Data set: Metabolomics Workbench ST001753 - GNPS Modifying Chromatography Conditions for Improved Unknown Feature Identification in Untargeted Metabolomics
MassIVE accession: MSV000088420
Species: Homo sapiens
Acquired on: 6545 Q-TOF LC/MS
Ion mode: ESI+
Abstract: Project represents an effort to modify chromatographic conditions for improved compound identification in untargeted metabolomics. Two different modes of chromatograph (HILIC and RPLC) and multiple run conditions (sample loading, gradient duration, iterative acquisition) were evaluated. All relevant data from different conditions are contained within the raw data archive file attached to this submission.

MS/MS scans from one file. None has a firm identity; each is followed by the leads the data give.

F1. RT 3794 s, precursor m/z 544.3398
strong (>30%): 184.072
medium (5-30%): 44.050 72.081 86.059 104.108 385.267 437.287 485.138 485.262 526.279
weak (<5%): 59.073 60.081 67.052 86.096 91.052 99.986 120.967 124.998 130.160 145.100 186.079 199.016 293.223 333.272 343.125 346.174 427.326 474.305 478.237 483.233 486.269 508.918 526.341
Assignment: A weak lead: LPC 20:4, C28H50NO7P, [M+H]+. Confidence 0.57.
Peaks: 44.050 C2H6N+; 72.081 C4H10N+; 86.059 C4H8NO+; 104.108 C5H14NO+; 184.072 C5H15NO4P+; 485.262 C25H42O7P+ loss of C3H9N

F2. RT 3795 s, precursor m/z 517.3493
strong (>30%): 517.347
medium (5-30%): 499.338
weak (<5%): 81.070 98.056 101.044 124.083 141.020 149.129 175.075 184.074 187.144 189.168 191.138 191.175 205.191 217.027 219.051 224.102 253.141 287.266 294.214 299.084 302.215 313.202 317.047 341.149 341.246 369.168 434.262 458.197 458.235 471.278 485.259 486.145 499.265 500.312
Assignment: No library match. No formula scored well. Precursor loses H2O to 499.338. Low-mass fragments fit 81.070 C6H9+.

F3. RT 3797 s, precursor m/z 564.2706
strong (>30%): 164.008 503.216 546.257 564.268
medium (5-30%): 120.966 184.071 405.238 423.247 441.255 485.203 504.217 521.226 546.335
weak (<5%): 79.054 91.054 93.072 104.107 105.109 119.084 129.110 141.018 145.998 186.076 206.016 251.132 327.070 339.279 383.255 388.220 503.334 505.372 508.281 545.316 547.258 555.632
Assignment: Tentative composition C27H44NNaO8P+. Confidence 0.57.
Peaks: 145.998 C2H6NNaO3P+; 164.008 C2H8NNaO4P+; 186.076 C8H12NO4+; 441.255 C25H39NaO3P+ loss of C2H5NO5; 503.216 C25H37NaO7P+ loss of C2H7NO; 521.226 C25H39NaO8P+ loss of C2H5N; 546.257 C27H42NNaO7P+ loss of H2O; 564.268 precursor

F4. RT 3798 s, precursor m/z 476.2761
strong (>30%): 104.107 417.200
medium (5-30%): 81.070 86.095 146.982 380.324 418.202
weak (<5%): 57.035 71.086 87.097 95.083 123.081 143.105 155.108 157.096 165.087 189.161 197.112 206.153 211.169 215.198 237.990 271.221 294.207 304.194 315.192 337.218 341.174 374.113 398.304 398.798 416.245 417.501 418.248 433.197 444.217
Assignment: A weak lead: LPC 13:0, C21H44NO7P, [M+Na]+. Confidence 0.63.
Peaks: 71.086 C5H11+; 81.070 C6H9+; 86.095 C5H12N+; 104.107 C5H14NO+; 146.982 C2H5NaO4P+; 417.200 C18H35NaO7P+ loss of C3H9N

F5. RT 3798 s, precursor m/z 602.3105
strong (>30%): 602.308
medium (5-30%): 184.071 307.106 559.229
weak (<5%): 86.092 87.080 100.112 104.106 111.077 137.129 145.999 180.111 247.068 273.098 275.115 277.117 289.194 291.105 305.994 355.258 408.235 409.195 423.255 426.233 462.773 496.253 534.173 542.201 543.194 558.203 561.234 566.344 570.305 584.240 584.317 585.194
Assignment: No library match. No formula scored well. Low-mass fragments fit 104.106 C5H14NO+, 100.112 C6H14N+.

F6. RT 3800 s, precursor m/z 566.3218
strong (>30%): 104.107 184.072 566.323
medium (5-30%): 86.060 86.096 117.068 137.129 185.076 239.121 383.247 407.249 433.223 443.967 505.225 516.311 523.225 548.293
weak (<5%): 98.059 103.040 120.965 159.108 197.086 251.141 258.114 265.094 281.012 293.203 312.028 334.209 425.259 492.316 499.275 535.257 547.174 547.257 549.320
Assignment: Tentative composition C28H50NNaO7P+. Likely class: Glycerophospholipids. Confidence 0.63.
Peaks: 86.060 C4H8NO+; 86.096 C5H12N+; 98.059 C5H8NO+; 104.107 C5H14NO+; 334.209 C14H34NNaO4P+; 516.311 C26H47NO7P+ loss of C2H3Na; 566.323 precursor

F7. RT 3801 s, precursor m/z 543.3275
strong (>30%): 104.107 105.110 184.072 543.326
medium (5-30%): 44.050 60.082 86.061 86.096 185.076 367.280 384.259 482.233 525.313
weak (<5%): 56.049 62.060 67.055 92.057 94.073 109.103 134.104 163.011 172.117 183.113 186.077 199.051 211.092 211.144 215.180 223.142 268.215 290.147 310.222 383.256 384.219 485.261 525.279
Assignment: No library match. No formula scored well. Low-mass fragments fit 104.107 C5H14NO+, 86.096 C5H12N+, 86.061 C4H8NO+, 60.082 C3H10N+, 44.050 C2H6N+.

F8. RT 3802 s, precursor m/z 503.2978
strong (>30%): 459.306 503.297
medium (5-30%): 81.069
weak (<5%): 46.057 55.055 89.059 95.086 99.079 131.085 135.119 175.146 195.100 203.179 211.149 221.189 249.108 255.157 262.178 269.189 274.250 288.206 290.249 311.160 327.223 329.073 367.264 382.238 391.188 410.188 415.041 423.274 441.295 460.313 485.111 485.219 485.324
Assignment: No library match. Formula candidates: C27H44NaO7+, score 0.19. Precursor loses CO2 to 459.306. Low-mass fragments fit 55.055 C4H7+.

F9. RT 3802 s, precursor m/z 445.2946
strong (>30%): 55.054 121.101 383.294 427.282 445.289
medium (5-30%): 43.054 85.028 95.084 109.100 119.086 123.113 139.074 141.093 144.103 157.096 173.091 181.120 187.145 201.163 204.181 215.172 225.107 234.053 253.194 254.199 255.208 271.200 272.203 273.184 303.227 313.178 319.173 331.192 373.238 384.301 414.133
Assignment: Tentative composition C27H41O5+. Confidence 0.80.
Peaks: 43.054 C3H7+; 55.054 C4H7+; 85.028 C4H5O2+; 109.100 C8H13+; 119.086 C9H11+; 121.101 C9H13+; 181.120 C11H17O2+; 201.163 C15H21+; 253.194 C19H25+ loss of C8H16O5; 273.184 C18H25O2+ loss of C9H16O3; 313.178 C20H25O3+ loss of C7H16O2; 331.192 C20H27O4+ loss of C7H14O; 373.238 C23H33O4+ loss of C4H8O; 383.294 C26H39O2+ loss of CH2O3; 427.282 C27H39O4+ loss of H2O; 445.289 precursor

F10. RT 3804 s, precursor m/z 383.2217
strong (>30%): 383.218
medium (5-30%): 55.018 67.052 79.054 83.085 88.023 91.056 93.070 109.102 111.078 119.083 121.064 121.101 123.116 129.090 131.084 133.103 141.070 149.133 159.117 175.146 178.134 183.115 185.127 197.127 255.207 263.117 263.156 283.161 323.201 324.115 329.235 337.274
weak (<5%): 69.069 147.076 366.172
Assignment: Tentative composition C24H31O4+. Confidence 0.57.
Peaks: 55.018 C3H3O+; 69.069 C5H9+; 79.054 C6H7+; 83.085 C6H11+; 93.070 C7H9+; 109.102 C8H13+; 121.064 C8H9O+; 121.101 C9H13+; 123.116 C9H15+; 129.090 C7H13O2+; 131.084 C10H11+; 141.070 C11H9+; 149.133 C11H17+; 159.117 C12H15+; 323.201 C22H27O2+ loss of C2H4O2; 383.218 precursor

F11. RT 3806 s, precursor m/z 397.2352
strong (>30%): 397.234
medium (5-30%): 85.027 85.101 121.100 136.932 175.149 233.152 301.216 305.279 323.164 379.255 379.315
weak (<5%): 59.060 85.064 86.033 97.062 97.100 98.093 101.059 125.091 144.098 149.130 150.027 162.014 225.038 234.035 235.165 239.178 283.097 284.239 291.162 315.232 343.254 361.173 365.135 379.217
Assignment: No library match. No formula scored well. Low-mass fragments fit 97.100 C7H13+, 85.101 C6H13+, 59.060 C2H7N2+.

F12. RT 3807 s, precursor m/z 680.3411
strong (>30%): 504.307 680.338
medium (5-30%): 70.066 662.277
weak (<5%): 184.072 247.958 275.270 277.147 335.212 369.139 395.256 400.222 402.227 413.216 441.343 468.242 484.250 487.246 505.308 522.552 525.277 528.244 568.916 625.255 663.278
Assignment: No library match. No formula scored well. Precursor loses C6H8O6 to 504.307. Low-mass fragments fit 70.066 C4H8N+.

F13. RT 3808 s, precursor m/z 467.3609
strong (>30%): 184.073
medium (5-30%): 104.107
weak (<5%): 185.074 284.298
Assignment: A weak lead: LSM 18:0;O2, C23H51N2O5P, [M+H]+. Confidence 0.55.
Peaks: 104.107 C5H14NO+; 184.073 C5H15NO4P+

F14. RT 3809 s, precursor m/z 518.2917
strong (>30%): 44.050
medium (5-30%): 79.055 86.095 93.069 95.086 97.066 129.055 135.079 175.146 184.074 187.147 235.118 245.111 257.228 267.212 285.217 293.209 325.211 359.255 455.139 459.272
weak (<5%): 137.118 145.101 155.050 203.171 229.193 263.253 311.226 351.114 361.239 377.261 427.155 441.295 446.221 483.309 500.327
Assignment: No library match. No formula scored well. Low-mass fragments fit 97.066 C6H9O+, 95.086 C7H11+, 79.055 C6H7+, 44.050 C2H6N+.

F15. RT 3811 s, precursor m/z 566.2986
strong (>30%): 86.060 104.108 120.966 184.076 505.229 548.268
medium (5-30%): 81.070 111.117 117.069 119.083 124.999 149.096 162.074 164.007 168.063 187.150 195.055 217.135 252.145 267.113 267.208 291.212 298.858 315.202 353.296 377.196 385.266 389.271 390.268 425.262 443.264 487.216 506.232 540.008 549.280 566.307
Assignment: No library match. No formula scored well. Low-mass fragments fit 111.117 C8H15+, 104.108 C5H14NO+, 86.060 C4H8NO+, 81.070 C6H9+.
